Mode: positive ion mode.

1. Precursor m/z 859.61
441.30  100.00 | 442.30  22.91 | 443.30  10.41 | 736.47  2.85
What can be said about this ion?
The ion is C52H84NaO8+. A better scan would help confirm this. Retention time: 10.8 min.

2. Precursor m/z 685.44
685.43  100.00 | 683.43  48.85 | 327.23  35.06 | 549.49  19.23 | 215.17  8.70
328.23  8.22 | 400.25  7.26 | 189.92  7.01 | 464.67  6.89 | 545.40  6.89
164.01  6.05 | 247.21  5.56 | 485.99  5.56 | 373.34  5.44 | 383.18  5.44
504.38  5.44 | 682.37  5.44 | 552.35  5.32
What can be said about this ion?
Tentative composition C42H63NaO4P+. Another ion of the same compound would help confirm this. Retention time: 9.2 min.

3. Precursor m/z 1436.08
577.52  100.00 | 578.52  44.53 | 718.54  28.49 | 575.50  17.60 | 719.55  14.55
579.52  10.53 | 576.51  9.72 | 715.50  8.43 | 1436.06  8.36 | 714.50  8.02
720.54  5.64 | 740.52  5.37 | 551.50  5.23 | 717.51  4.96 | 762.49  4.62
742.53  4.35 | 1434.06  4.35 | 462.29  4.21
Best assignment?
The ion is C78H153N2O16P2+. Another ion of the same compound would help confirm this. Retention time: 9.1 min.

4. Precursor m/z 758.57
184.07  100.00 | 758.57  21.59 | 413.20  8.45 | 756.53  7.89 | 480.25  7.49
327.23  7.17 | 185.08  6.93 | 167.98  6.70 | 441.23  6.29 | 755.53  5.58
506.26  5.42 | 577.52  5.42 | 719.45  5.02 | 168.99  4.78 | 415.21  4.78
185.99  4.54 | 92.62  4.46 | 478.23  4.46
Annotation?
Tentative composition C42H81NO8P+. A better scan would help confirm this. Retention time: 9.9 min.

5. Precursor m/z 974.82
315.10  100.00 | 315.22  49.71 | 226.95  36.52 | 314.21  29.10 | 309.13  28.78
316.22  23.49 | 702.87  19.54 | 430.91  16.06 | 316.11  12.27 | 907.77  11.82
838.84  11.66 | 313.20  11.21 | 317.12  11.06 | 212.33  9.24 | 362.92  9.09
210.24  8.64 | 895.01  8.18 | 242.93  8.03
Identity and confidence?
Tentative composition C63H108NO6+. A better scan would help confirm this. Retention time: 12.1 min.

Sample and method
Organism or sample type: Pseudomonas
Acquired on: maXis
Preparation in this study: Bacterial cultures extracted with ethyl acetate or methanol; LC-MS on a maXis qTOF.
Extract: methanol
Title: Pseudomonas Isolates HumanLung CF
